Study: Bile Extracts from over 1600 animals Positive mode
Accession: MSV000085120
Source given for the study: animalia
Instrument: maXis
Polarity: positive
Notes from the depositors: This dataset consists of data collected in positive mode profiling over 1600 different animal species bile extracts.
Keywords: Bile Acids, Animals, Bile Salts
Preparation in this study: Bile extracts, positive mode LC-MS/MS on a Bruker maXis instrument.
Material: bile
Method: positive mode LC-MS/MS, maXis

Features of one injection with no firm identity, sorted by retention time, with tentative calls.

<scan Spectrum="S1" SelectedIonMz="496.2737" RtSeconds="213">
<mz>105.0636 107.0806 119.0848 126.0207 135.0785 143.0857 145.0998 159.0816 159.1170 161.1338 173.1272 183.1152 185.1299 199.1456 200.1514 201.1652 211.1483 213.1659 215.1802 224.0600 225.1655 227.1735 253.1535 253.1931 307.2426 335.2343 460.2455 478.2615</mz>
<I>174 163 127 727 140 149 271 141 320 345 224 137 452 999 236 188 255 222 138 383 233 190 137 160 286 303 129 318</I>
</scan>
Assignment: Ion C26H42NO6S+, likely [M+H]+ of C26H41NO6S; structure open. Likely class: Steroids and steroid derivatives. (p = 0.76).
Assigned peaks: 119.0848 C9H11+; 126.0207 C2H8NO3S+; 143.0857 C11H11+; 145.0998 C11H13+; 159.0816 C11H11O+; 159.1170 C12H15+; 183.1152 C14H15+; 211.1483 C16H19+; 213.1659 C13H25S+; 215.1802 C16H23+; 224.0600 C7H14NO5S+; 253.1931 C19H25+; 335.2343 C24H31O+; 478.2615 C26H40NO5S+ loss of H2O

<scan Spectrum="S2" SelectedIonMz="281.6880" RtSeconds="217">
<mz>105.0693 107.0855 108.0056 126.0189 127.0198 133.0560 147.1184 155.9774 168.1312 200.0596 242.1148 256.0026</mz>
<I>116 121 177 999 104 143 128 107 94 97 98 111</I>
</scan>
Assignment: Unassigned.

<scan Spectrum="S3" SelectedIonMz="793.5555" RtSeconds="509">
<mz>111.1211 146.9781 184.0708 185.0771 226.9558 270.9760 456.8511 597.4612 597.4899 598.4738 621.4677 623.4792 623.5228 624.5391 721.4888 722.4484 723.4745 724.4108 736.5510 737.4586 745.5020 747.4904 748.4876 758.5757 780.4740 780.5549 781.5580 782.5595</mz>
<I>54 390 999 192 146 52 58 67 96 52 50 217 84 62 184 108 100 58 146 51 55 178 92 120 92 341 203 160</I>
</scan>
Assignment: Ion formula probably C45H79NO8P+. The selected precursor is its M+1 isotope peak.

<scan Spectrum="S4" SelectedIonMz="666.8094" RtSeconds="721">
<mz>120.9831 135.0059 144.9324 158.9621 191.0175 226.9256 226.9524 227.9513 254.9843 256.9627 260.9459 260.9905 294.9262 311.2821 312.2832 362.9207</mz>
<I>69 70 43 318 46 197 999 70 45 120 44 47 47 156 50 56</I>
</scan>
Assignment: Likely inorganic or metal-containing ion. A better scan would help confirm this. (p = 0.78)
